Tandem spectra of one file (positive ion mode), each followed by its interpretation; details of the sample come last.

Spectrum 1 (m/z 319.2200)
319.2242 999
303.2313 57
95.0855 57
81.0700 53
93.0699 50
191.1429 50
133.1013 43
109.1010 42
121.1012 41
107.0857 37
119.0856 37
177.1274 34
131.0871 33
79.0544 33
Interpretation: By mass alone: 133.1013 C10H13+, 119.0856 C9H11+, 109.1010 C8H13+, 107.0857 C8H11+, 95.0855 C7H11+, 93.0699 C7H9+, 81.0700 C6H9+, 79.0544 C6H7+. Retention time: 6.5 min.

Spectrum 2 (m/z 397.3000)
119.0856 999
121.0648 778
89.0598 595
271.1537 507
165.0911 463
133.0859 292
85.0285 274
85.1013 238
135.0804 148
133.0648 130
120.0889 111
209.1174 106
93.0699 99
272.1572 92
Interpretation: By mass alone: 119.0856 C9H11+, 93.0699 C7H9+, 89.0598 C4H9O2+, 85.1013 C6H13+, 85.0285 C4H5O2+. Retention time: 6.5 min.

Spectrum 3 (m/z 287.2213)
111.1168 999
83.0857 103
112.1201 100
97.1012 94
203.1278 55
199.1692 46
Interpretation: Tentatively 2,2,4-Trimethyl-1,3-pentadienol diisobutyrate, CC(C)C(=O)OCC(C)(C)C(OC(=O)C(C)C)C(C)C or a related isomer (C16H30O4, [M+H]+). Retention time: 6.7 min.
Fragment ions: 83.0857: C6H11+ | 97.1012: C7H13+ | 111.1168: C8H15+ | 199.1692: C12H23O2+ (C4H8O2 lost) | 203.1278: C10H19O4+ (C6H12 lost)
Candidates for C16H30O4 [M+H]+, with the chance of each: 2,2,4-Trimethyl-1,3-pentadienol diisobutyrate, CC(C)C(=O)OCC(C)(C)C(OC(=O)C(C)C)C(C)C, p=0.46 | 2,4,4-trimethylpentane-1,3-diyl bis(2-methylpropanoate), CC(C)C(=O)OCC(C)C(OC(=O)C(C)C)C(C)(C)C, p=0.07 | something else, p=0.47

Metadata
Organisms in the study include: Homo sapiens, Propionibacterium acnes
Acquired on: Q Exactive
Preparation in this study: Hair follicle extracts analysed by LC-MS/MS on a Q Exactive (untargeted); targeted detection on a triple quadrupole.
Dataset: hair follicles propimycin detection
